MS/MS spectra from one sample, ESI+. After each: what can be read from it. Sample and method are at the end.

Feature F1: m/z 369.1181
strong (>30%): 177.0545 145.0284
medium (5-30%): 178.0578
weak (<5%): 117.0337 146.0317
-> [M+H]+ of C17H20O9; best candidate, uncertain: 3-O-Feruloylquinic acid, COc1cc(C=CC(=O)OC2CC(O)(C(=O)O)CC(O)C2O)ccc1O. Likely class: Organooxygen compounds. (p = 0.68). tR 108 s.
Assigned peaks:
m/z 117.0337 C8H5O+
m/z 145.0284 C9H5O2+
m/z 177.0545 C10H9O3+
Chance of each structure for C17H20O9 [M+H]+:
3-O-Feruloylquinic acid, COc1cc(C=CC(=O)OC2CC(O)(C(=O)O)CC(O)C2O)ccc1O 0.68
COc1ccc(C=CC(=O)OC2CC(O)(C(=O)O)CC(O)C2O)cc1O 0.08
4-Feruloylquinic acid, COc1cc(C=CC(=O)OC2C(O)CC(O)(C(=O)O)CC2O)ccc1O 0.04
not listed 0.20

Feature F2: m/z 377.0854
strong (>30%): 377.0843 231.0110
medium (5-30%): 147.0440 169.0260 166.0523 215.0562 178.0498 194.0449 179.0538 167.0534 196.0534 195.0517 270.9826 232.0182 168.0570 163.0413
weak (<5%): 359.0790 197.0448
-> [M+Na]+ of C16H18O9; best candidate, uncertain: Chlorogenic Acid, O=C(C=Cc1ccc(O)c(O)c1)OC1CC(O)(C(=O)O)CC(O)C1O. Likely class: Organooxygen compounds. (p = 0.59). tR 110 s.
Assigned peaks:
m/z 147.0440 C9H7O2+
m/z 169.0260 C9H6NaO2+
m/z 196.0534 C13H8O2+•
m/z 197.0448 C9H9O5+
m/z 215.0562 C9H11O6+
m/z 231.0110 C6H8NaO8+
m/z 377.0843 C16H18NaO9+ precursor
Chance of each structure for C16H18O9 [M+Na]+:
Chlorogenic Acid, O=C(C=Cc1ccc(O)c(O)c1)OC1CC(O)(C(=O)O)CC(O)C1O 0.59
Cryptochlorogenic acid, O=C(C=Cc1ccc(O)c(O)c1)OC1C(O)CC(O)(C(=O)O)CC1O 0.09
1-Caffeoylquinic acid, O=C(C=Cc1ccc(O)c(O)c1)OC1(C(=O)O)CC(O)C(O)C(O)C1 0.03
not listed 0.29

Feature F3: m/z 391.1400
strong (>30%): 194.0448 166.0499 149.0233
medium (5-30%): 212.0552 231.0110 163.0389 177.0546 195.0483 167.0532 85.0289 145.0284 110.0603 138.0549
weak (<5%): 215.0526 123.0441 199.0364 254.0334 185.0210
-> Ion formula probably C20H23O8+. This spectrum alone may not be enough to confirm it. Some main peaks are unassigned, so the spectrum may be mixed. tR 106 s.

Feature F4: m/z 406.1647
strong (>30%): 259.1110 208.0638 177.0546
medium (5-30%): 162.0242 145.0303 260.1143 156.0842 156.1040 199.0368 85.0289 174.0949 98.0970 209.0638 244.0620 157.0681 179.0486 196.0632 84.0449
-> Likely formula C16H27N3O7S ([M+H]+, ion C16H28N3O7S+). Likely class: Carboxylic acids and derivatives. A better scan would help confirm this. (p = 0.85). tR 110 s.
Assigned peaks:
m/z 84.0449 C4H6NO+
m/z 85.0289 C4H5O2+
m/z 98.0970 C6H12N+
m/z 156.0842 C8H14NS+
m/z 157.0681 C8H13OS+
m/z 162.0242 C8H6N2S+•
m/z 174.0949 C8H16NOS+
m/z 177.0546 C10H9O3+
m/z 179.0486 C5H11N2O3S+
m/z 209.0638 C11H13O2S+
m/z 259.1110 C11H19N2O3S+
Chance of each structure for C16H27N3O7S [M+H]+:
CCCC(CC=O)SCC(NC(=O)CCC(N)C(=O)O)C(=O)NCC(=O)O 0.30
not listed 0.70

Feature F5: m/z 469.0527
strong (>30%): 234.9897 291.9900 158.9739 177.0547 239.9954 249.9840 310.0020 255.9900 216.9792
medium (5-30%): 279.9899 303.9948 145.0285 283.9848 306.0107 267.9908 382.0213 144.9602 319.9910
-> Likely metal adduct ion. (p = 0.52). tR 111 s.

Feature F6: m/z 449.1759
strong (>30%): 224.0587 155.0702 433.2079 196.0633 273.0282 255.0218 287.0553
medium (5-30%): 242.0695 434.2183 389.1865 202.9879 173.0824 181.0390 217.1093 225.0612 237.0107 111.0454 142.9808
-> Likely formula C18H25NO11 ([M+NH4]+, ion C18H29N2O11+). A better scan would help confirm this. (p = 0.77). tR 102 s.
Assigned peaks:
m/z 155.0702 C8H11O3+
m/z 196.0633 C12H8N2O+•
m/z 224.0587 C13H8N2O2+•
m/z 242.0695 C13H10N2O3+•
m/z 287.0553 C15H11O6+

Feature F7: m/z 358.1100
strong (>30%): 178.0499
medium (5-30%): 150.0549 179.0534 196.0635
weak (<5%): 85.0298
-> Formula candidates: C19H20NO4S+ 0.42. tR 114 s.

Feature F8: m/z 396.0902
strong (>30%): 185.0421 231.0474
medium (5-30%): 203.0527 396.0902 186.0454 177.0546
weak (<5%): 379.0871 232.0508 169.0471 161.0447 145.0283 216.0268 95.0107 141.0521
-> [M+Na]+ of C15H19NO10; probably DIMBOA + O-Hex, COc1ccc2c(c1)OC(OC1OC(CO)C(O)C(O)C1O)C(=O)N2O or a near isomer. (p = 0.85). tR 109 s.
Assigned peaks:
m/z 177.0546 C10H9O3+
m/z 185.0421 C6H10NaO5+
m/z 203.0527 C6H12NaO6+
m/z 231.0474 C7H12NaO7+
m/z 396.0902 C15H19NNaO10+ precursor
Chance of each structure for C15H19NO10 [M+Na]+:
DIMBOA + O-Hex, COc1ccc2c(c1)OC(OC1OC(CO)C(O)C(O)C1O)C(=O)N2O 0.85
not listed 0.15

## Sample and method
Source: Zea mays
Acquired on: Q-Exactive
Study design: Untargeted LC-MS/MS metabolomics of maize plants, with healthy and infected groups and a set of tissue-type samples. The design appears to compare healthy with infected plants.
Health: healthy
Method: Q-Exactive LC-MS/MS
Project: 3D-Maize I
